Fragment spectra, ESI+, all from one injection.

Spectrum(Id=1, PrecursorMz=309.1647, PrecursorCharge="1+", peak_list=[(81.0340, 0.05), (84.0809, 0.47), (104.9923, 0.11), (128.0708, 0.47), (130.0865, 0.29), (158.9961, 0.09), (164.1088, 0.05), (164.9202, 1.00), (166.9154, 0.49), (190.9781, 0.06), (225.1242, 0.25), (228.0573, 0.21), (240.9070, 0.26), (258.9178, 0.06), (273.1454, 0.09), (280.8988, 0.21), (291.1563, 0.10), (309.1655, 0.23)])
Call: The ion is C12H25N2O7+. A better scan would help confirm this. Much of the strong signal is not assigned to this ion. It comes off at 0.2 min.

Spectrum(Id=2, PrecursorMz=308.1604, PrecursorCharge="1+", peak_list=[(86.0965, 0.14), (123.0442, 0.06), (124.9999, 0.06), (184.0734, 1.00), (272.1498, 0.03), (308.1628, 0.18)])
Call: Tentative composition C13H27NO5P+. This ion alone may not settle the call. (p = 0.57). It comes off at 0.4 min.
Peak assignments: m/z 86.0965 C5H12N+; m/z 123.0442 C7H7O2+; m/z 124.9999 C2H6O4P+; m/z 184.0734 C5H15NO4P+; m/z 308.1628 precursor

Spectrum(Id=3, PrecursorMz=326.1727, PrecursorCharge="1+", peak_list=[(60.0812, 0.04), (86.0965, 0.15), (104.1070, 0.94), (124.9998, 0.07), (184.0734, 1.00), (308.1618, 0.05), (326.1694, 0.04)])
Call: Ion C13H29NO6P+, likely [M+H]+ of C13H28NO6P; structure open. (p = 0.76). It comes off at 0.4 min.
Peak assignments: m/z 60.0812 C3H10N+; m/z 86.0965 C5H12N+; m/z 104.1070 C5H14NO+; m/z 124.9998 C2H6O4P+; m/z 184.0734 C5H15NO4P+; m/z 308.1618 C13H27NO5P+; m/z 326.1694 precursor

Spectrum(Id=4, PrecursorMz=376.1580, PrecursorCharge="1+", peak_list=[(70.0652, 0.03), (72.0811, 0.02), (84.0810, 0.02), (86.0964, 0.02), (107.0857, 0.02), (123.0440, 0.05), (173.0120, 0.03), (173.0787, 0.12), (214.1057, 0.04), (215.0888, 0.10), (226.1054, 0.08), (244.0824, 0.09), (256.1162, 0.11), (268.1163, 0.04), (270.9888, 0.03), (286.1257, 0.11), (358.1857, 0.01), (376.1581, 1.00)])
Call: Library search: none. Candidate ion formulas, none certain: C14H27NNaO9+ (score 0.19, explains 78%). Precursor loses C6H10O5 to 214.1057, C8H13NO5 to 173.0787. Low-mass fragments fit 123.0440 C7H7O2+, 107.0857 C8H11+, 86.0964 C5H12N+, 84.0810 C5H10N+, 72.0811 C4H10N+, 70.0652 C4H8N+. Possible markers: 70.0652 (proline immonium). It comes off at 0.4 min.

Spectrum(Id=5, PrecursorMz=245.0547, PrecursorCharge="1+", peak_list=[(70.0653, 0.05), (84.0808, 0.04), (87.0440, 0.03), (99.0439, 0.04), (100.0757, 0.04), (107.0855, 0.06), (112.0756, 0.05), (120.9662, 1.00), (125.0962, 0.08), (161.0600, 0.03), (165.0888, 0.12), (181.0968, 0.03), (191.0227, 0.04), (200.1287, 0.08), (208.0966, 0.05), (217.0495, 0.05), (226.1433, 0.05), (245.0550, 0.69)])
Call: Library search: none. Formula: undetermined. Precursor loses HPO3 to 165.0888. It comes off at 0.5 min.

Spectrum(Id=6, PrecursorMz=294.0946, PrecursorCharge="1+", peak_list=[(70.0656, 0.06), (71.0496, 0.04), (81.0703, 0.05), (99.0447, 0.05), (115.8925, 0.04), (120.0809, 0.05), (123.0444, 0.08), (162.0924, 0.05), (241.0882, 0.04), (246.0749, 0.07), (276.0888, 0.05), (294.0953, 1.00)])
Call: Tentative composition C12H17NNaO6+. This ion alone may not settle the call. (p = 0.85). It comes off at 0.6 min.
Peak assignments: m/z 70.0656 C4H8N+; m/z 71.0496 C4H7O+; m/z 81.0703 C6H9+; m/z 99.0447 C5H7O2+; m/z 120.0809 C8H10N+; m/z 123.0444 C7H7O2+; m/z 162.0924 C10H12NO+; m/z 246.0749 C11H13NNaO4+; m/z 294.0953 precursor

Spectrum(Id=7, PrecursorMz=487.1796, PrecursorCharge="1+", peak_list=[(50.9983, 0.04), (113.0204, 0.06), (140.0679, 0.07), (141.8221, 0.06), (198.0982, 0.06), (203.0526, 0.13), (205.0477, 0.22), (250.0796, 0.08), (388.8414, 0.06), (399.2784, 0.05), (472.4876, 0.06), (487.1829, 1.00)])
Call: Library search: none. Formula: undetermined. It comes off at 0.7 min.

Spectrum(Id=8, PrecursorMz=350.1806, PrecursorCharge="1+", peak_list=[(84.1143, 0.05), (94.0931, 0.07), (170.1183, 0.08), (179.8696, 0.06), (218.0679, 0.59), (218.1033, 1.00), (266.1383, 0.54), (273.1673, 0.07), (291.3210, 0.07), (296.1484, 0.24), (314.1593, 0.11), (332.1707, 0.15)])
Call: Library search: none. Formula: undetermined. Precursor loses H2O to 332.1707, 2 H2O to 314.1593, 3 H2O to 296.1484. Low-mass fragments fit 170.1183 C9H16NO2+. It comes off at 0.7 min.

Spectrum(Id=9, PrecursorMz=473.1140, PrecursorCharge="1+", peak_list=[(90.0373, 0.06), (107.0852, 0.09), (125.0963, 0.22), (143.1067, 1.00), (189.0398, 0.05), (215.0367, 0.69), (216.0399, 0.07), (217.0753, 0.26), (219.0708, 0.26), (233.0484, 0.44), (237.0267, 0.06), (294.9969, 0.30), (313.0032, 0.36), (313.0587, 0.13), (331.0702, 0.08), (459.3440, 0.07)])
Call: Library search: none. Formula: undetermined. Low-mass fragments fit 143.1067 C8H15O2+, 125.0963 C8H13O+, 107.0852 C8H11+. It comes off at 0.8 min.

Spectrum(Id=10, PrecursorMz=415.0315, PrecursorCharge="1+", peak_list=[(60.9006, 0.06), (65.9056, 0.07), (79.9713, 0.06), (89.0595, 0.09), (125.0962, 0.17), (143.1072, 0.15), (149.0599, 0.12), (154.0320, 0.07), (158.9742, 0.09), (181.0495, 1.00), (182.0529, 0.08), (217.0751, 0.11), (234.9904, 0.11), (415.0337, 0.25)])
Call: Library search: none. Formula: undetermined. Low-mass fragments fit 143.1072 C8H15O2+, 125.0962 C8H13O+, 89.0595 C4H9O2+. It comes off at 0.8 min.

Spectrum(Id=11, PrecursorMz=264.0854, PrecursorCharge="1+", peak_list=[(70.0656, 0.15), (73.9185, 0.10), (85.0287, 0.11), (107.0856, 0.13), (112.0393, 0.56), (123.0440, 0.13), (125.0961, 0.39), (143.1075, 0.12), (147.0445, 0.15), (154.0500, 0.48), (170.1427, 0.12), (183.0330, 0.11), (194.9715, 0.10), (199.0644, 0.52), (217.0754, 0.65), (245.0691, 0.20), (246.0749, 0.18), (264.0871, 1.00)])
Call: Tentative composition C13H14NO5+. A better scan would help confirm this. It comes off at 0.8 min.

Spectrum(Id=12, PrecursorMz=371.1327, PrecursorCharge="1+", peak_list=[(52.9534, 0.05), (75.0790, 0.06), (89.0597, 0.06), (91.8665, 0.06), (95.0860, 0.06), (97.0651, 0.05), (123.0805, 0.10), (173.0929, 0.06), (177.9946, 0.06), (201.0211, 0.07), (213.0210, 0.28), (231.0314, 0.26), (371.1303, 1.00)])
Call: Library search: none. Formula: undetermined. Low-mass fragments fit 123.0805 C8H11O+, 97.0651 C6H9O+, 95.0860 C7H11+, 89.0597 C4H9O2+. Possible markers: 89.0597 (polyethylene glycol unit). It comes off at 1.1 min.

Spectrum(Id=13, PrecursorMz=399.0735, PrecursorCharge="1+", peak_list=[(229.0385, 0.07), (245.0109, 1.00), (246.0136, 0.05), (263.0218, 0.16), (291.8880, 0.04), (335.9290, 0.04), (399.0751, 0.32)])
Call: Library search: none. Candidate ion formulas, none certain: C17H19O9S+ (score 0.74, explains 82%). If right, neutral C17H18O9S, [M+H]+. Under C17H19O9S+: fragments: 263.0218 C9H11O7S+, 245.0109 C9H9O6S+, 229.0385 C6H13O7S+. It comes off at 1.2 min.

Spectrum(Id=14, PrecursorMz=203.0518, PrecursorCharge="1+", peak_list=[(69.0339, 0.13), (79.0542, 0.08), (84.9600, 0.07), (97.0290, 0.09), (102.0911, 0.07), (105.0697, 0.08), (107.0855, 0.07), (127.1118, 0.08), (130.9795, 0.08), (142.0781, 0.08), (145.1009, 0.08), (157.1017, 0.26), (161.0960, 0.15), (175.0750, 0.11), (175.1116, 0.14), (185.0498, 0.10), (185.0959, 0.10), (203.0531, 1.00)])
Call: Tentative composition C6H12NaO6+. Possibly formed in the source. It comes off at 1.6 min.

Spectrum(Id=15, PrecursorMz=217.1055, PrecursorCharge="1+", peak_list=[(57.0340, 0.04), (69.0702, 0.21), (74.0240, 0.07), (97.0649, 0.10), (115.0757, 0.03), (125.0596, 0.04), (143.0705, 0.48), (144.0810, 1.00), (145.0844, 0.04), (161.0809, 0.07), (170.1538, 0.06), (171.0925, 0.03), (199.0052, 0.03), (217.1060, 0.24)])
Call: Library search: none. Formula: undetermined. Low-mass fragments fit 143.0705 C7H11O3+, 97.0649 C6H9O+, 69.0702 C5H9+. It comes off at 1.7 min.

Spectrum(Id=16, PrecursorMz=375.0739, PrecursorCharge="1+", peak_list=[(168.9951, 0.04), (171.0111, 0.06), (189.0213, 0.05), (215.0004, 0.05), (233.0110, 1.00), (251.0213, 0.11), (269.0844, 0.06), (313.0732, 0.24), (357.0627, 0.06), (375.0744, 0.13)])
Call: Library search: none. Candidate ion formulas, none certain: C15H19O9S+ (score 0.65, explains 83%). If right, neutral C15H18O9S, [M+H]+. Under C15H19O9S+: fragments: 357.0627 C15H17O8S+, 313.0732 C14H17O6S+, 269.0844 C13H17O4S+, 251.0213 C8H11O7S+, 233.0110 C8H9O6S+, 215.0004 C8H7O5S+, 189.0213 C7H9O4S+, 171.0111 C7H7O3S+. It comes off at 1.9 min.

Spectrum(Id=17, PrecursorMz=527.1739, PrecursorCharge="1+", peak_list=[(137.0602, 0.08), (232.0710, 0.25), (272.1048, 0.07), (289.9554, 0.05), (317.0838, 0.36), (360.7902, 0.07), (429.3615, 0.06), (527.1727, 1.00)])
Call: Ion C22H32NaO13+, likely [M+Na]+ of C22H32O13; structure open. Class: Organooxygen compounds. A better scan would help confirm this. (p = 0.89). It comes off at 1.9 min.
Peak assignments: m/z 137.0602 C8H9O2+; m/z 232.0710 C11H13NaO4+•; m/z 272.1048 C16H16O4+•; m/z 317.0838 C11H18NaO9+; m/z 527.1727 precursor
Possible structures for C22H32O13 [M+Na]+ (probability): COc1cc(C=CCO)cc(OC)c1OC1OC(CO)C(O)C(O)C1OC1OCC(O)(CO)C1O (0.15); Tinosinen, COc1cc(C=CCO)cc(OC)c1OC1OC(CO)C(O)C(OC2OCC(O)(CO)C2O)C1O (0.13); COc1cc(C=CCO)cc(OC)c1OC1OC(CO)C(O)C(OC2OCC(O)(OC)C2O)C1O (0.03); something else (0.69)

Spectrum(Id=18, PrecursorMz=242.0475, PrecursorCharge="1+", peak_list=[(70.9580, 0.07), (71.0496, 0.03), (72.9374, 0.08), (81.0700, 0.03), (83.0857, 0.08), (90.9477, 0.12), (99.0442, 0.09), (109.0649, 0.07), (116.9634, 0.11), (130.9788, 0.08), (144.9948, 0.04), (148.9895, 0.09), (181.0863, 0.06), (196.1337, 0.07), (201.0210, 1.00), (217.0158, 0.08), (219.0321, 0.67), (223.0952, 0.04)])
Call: Reads as iron adduct ion (FeC9H16NO3+). (p = 0.84). It comes off at 1.9 min.

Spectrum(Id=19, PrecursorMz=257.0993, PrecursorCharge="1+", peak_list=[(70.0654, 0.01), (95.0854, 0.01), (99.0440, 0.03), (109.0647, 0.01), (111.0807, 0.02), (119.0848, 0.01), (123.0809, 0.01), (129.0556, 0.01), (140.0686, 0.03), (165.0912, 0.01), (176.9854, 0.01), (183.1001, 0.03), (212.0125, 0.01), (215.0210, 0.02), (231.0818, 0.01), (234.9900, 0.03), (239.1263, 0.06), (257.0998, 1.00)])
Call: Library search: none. Formula: undetermined. Precursor loses C2H2O3 to 183.1001. Low-mass fragments fit 111.0807 C7H11O+, 99.0440 C5H7O2+, 95.0854 C7H11+, 70.0654 C4H8N+. Possible markers: 70.0654 (proline immonium). It comes off at 2.1 min.

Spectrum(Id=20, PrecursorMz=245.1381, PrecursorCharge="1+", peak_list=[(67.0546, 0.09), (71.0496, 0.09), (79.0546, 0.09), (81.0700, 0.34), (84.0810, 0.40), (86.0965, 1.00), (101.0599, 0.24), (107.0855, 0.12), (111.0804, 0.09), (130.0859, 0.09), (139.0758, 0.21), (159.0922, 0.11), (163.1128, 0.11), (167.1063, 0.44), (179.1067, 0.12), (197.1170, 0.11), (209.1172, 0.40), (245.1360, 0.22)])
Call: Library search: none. Formula: undetermined. Precursor loses 2 H2O to 209.1172. Low-mass fragments fit 139.0758 C8H11O2+, 111.0804 C7H11O+, 107.0855 C8H11+, 101.0599 C5H9O2+, 86.0965 C5H12N+, 84.0810 C5H10N+, 81.0700 C6H9+, 79.0546 C6H7+, 71.0496 C4H7O+, 67.0546 C5H7+. Possible markers: 86.0965 (leucine or isoleucine immonium), 84.0810 (lysine or pipecolate immonium). It comes off at 2.1 min.

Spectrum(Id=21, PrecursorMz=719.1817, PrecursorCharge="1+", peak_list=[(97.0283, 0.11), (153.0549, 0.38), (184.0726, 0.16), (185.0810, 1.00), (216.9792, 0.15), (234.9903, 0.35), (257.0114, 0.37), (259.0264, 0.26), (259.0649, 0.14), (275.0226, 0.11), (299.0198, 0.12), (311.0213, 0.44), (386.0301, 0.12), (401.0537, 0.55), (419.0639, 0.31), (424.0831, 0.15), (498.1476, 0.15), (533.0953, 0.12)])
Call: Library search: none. Formula: undetermined. Low-mass fragments fit 153.0549 C8H9O3+, 97.0283 C5H5O2+. It comes off at 2.2 min.

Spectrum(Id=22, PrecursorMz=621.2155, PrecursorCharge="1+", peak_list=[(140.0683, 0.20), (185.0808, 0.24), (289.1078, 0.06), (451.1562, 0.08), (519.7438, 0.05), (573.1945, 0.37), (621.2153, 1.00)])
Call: The ion is C28H38NaO14+. A better scan would help confirm this. (p = 0.91). It comes off at 2.2 min.
Peak assignments: m/z 185.0808 C9H13O4+; m/z 289.1078 C16H17O5+; m/z 451.1562 C20H28NaO10+; m/z 573.1945 C27H34NaO12+; m/z 621.2153 precursor

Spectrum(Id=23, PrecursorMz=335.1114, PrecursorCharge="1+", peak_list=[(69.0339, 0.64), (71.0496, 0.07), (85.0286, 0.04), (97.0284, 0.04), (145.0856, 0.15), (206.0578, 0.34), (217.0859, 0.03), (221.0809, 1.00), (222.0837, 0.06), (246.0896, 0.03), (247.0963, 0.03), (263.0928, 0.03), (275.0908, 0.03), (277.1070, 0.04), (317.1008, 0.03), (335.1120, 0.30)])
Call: Tentative composition C17H19O7+. (p = 0.58). It comes off at 2.2 min.
Peak assignments: m/z 69.0339 C4H5O+; m/z 71.0496 C4H7O+; m/z 145.0856 C7H13O3+; m/z 206.0578 C11H10O4+•; m/z 221.0809 C12H13O4+; m/z 335.1120 precursor

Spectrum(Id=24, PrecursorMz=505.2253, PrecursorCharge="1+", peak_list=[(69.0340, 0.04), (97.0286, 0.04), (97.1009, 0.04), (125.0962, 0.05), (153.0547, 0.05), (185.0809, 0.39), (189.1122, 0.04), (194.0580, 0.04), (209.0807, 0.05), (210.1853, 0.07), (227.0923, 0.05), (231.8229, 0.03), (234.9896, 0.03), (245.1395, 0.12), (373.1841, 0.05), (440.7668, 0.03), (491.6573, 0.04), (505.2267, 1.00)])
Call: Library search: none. Formula: undetermined. Precursor loses C5H8O4 to 373.1841. Low-mass fragments fit 153.0547 C8H9O3+, 125.0962 C8H13O+, 97.1009 C7H13+, 97.0286 C5H5O2+, 69.0340 C4H5O+. It comes off at 2.2 min.

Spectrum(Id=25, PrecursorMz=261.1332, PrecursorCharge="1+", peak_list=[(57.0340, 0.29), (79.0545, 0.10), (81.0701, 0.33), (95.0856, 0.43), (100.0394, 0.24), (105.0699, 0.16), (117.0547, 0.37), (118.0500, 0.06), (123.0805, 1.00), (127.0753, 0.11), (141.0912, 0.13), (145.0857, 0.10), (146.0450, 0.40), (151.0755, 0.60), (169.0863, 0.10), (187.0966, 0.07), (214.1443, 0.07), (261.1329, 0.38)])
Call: The ion is C12H21O6+. A better scan would help confirm this. (p = 0.96). It comes off at 2.2 min.
Peak assignments: m/z 57.0340 C3H5O+; m/z 79.0545 C6H7+; m/z 81.0701 C6H9+; m/z 95.0856 C7H11+; m/z 105.0699 C8H9+; m/z 117.0547 C5H9O3+; m/z 123.0805 C8H11O+; m/z 127.0753 C7H11O2+; m/z 141.0912 C8H13O2+; m/z 145.0857 C7H13O3+; m/z 151.0755 C9H11O2+; m/z 169.0863 C9H13O3+; m/z 187.0966 C9H15O4+; m/z 261.1329 precursor

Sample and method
MS platform: Q Exactive
Study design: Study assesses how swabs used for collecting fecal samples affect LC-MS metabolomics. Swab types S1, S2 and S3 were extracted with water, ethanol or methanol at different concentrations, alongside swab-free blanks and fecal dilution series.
Run type: blank
Method: C18 RP-UHPLC Q Exactive positive
Dataset: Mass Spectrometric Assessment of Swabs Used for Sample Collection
